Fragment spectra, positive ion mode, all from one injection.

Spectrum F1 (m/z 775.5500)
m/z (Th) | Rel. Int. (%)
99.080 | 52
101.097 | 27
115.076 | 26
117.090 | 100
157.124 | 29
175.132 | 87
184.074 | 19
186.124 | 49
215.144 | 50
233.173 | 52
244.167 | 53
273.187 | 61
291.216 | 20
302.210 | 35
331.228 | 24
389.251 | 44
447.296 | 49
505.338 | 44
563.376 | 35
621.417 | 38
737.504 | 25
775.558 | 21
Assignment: Small ions: 115.076 C6H11O2+, 101.097 C6H13O+. Retention 8.6 min.

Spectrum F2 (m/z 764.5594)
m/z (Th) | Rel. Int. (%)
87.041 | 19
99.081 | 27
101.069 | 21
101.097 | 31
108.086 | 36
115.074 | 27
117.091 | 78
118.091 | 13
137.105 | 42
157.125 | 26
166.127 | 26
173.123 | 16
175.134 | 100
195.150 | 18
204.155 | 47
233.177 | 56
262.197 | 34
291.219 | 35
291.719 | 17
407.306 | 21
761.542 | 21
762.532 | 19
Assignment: Tentatively the lipid PC 36:4 (C44H80NO8P, [M+H-H2O]+). A better scan would help confirm this. Confidence 0.68. Retention 8.6 min.
Annotated peaks: 99.081 C6H11O+; 101.097 C6H13O+; 117.091 C6H13O2+; 175.134 C12H17N+•; 233.177 C15H23NO+•; 291.219 C18H29NO2+•

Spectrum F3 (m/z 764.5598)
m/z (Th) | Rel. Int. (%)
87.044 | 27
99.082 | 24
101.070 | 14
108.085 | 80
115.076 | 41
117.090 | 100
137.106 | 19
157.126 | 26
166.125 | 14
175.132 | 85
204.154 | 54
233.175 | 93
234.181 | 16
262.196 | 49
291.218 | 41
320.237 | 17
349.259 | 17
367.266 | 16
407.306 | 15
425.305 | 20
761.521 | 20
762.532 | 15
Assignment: Best ion formula, uncertain: C44H79NO7P+. A better scan would help confirm this. Retention 8.6 min.

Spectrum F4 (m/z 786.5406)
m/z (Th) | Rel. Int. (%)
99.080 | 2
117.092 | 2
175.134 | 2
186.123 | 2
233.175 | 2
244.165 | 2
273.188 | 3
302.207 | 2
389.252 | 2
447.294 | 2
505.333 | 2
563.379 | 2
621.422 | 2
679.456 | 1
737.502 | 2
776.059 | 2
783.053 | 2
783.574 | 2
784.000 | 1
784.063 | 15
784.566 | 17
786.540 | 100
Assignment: Best ion formula, uncertain: C46H77NO7P+. A better scan would help confirm this. Retention 8.6 min.

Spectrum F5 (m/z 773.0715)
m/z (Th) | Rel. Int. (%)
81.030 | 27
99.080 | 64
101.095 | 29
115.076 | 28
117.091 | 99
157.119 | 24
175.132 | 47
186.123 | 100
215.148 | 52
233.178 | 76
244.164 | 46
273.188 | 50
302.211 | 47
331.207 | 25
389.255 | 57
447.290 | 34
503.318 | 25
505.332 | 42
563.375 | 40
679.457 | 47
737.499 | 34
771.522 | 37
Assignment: Small ions: 117.091 C6H13O2+, 115.076 C6H11O2+. Retention 8.6 min.

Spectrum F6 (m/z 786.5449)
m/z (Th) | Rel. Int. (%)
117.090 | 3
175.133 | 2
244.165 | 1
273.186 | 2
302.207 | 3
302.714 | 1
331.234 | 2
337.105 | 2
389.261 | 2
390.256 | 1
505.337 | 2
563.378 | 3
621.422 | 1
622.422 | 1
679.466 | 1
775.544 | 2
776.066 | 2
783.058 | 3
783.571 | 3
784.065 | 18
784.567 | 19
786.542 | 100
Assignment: Best ion formula, uncertain: C46H77NO7P+. A better scan would help confirm this. Retention 8.6 min.

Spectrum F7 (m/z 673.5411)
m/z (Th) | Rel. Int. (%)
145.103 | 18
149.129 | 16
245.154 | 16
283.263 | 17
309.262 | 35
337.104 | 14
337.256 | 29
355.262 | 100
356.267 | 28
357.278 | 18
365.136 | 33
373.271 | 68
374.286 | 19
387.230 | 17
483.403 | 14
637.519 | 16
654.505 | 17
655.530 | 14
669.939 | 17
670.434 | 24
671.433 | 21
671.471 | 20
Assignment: Composition C42H73O6+; not identified further. Retention 8.6 min.

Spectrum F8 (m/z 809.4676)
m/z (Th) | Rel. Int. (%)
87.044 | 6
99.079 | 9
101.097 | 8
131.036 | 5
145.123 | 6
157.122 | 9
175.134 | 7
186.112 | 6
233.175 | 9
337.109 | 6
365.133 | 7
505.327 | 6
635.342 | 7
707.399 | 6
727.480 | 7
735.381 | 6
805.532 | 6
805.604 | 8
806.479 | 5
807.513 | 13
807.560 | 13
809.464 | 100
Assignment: Best ion formula, uncertain: C43H69O14+. A better scan would help confirm this. Retention 8.7 min.

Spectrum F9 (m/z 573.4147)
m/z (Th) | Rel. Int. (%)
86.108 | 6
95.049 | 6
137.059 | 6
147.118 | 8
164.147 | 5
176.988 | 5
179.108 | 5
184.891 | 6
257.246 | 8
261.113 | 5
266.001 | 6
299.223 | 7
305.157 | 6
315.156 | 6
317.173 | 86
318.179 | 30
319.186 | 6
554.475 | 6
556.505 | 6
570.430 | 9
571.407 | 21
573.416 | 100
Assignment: Best ion formula, uncertain: C33H58NaO6+. A better scan would help confirm this. Confidence 0.76. Retention 8.7 min.
Annotated peaks: 95.049 C6H7O+; 257.246 C16H33O2+; 261.113 C15H17O4+; 299.223 C17H31O4+; 315.156 C17H24NaO4+; 317.173 C17H26NaO4+; 319.186 C17H28NaO4+; 573.416 C33H58NaO6+ (precursor)

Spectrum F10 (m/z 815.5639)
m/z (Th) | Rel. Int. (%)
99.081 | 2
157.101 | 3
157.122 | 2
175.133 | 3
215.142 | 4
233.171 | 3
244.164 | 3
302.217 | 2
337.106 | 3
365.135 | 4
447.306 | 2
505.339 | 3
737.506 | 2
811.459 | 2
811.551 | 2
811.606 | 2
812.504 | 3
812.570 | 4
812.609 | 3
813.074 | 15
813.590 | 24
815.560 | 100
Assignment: Small ions: 157.101 C12H13+, 99.081 C6H11O+. Retention 8.7 min.

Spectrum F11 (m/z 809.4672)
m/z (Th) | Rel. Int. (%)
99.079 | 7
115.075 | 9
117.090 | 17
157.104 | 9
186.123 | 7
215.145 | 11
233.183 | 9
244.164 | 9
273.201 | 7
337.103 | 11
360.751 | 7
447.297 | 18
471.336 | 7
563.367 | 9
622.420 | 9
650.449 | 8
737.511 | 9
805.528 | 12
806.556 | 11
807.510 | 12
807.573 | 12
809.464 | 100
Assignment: Best ion formula, uncertain: C43H69O14+. A better scan would help confirm this. Retention 8.7 min.

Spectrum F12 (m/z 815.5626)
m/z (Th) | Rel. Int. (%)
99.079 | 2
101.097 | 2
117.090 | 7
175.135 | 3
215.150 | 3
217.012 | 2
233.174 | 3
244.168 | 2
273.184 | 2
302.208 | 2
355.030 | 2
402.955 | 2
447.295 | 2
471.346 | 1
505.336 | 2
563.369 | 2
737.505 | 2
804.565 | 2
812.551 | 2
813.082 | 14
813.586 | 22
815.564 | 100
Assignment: Best ion formula, uncertain: C42H82NNaO10P+. The selected precursor is its M+1 isotope peak. Retention 8.7 min.

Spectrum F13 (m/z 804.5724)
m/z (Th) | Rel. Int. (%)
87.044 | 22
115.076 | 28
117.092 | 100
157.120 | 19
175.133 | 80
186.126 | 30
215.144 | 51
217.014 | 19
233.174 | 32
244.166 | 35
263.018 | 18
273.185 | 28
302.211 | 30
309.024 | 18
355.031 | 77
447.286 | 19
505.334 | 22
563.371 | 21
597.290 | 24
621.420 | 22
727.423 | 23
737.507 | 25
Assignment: Small ions: 117.092 C6H13O2+, 115.076 C6H11O2+, 87.044 C4H7O2+. Retention 8.7 min.

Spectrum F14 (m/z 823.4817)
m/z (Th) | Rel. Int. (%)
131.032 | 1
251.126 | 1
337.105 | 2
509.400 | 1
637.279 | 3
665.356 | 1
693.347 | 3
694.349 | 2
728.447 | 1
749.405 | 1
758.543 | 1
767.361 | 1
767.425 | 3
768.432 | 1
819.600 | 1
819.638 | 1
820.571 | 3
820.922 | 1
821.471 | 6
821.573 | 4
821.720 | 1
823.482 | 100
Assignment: Composition C42H72NaO14+; not identified further. A better scan would help confirm this. Retention 8.7 min.

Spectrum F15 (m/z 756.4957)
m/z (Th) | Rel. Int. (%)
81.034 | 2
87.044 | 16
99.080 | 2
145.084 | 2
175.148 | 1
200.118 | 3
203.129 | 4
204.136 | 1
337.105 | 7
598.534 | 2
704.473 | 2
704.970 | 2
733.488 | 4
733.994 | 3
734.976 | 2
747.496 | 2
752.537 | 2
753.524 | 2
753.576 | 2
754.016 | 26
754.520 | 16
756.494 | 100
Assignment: Small ions: 87.044 C4H7O2+, 81.034 C5H5O+. Retention 8.7 min.

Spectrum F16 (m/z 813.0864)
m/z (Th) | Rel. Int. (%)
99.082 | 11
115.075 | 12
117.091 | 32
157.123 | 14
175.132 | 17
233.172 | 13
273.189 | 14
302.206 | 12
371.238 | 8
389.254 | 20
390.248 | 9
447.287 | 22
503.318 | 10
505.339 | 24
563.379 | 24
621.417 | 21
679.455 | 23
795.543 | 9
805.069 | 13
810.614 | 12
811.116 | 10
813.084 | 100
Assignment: Small ions: 157.123 C9H17O2+, 115.075 C6H11O2+. Retention 8.7 min.

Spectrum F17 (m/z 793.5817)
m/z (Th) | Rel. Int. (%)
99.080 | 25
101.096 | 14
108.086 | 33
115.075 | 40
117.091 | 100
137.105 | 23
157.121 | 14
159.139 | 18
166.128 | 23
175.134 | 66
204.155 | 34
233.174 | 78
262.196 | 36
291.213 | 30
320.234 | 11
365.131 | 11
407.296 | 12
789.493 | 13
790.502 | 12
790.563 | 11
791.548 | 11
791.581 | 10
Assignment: Small ions: 117.091 C6H13O2+, 101.096 C6H13O+. Retention 8.7 min.

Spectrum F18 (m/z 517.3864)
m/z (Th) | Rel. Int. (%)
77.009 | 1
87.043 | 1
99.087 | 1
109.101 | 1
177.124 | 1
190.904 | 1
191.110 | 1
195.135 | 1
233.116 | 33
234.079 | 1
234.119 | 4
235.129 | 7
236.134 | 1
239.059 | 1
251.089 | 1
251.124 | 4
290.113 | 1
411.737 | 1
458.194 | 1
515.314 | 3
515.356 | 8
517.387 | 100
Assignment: Likely formula C30H54O5 ([M+Na]+, ion C30H54NaO5+). Confidence 0.85. Retention 8.8 min.
Annotated peaks: 233.116 C12H18NaO3+; 235.129 C12H20NaO3+; 251.124 C12H20NaO4+; 517.387 C30H54NaO5+ (precursor)

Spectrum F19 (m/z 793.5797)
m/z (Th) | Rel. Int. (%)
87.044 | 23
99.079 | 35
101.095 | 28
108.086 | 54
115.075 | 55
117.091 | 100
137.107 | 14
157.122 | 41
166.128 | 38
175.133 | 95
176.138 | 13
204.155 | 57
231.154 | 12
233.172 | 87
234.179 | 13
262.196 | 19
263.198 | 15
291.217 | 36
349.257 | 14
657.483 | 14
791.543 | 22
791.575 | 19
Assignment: Small ions: 137.107 C8H13N2+, 87.044 C4H7O2+. Retention 8.8 min.

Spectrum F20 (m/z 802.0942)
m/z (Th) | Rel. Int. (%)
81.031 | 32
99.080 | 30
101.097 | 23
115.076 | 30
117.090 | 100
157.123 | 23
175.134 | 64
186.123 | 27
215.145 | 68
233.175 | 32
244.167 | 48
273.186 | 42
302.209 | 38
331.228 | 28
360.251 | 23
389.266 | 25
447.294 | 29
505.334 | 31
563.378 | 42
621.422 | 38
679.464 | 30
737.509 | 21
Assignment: Small ions: 157.123 C9H17O2+, 115.076 C6H11O2+. Retention 8.8 min.

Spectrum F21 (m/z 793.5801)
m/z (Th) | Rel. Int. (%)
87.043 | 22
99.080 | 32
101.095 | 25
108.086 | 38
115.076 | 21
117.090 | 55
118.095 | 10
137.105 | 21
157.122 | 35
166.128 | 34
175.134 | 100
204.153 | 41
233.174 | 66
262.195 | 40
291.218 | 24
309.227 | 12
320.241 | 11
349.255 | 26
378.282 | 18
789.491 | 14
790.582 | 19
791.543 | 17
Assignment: Small ions: 115.076 C6H11O2+, 87.043 C4H7O2+. Retention 8.8 min.

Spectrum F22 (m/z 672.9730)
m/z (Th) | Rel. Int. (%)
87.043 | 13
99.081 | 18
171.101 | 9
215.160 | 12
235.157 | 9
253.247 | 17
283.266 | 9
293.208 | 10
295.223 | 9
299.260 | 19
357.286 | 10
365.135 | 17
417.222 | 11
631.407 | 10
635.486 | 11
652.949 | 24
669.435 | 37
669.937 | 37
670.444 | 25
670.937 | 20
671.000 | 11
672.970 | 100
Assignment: Small ions: 99.081 C6H11O+, 87.043 C4H7O2+. Retention 8.8 min.

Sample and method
Organism or sample type: Homo sapiens
Instrument: maXis
Sample metadata: material: feces
Dataset: Danone fermentation study
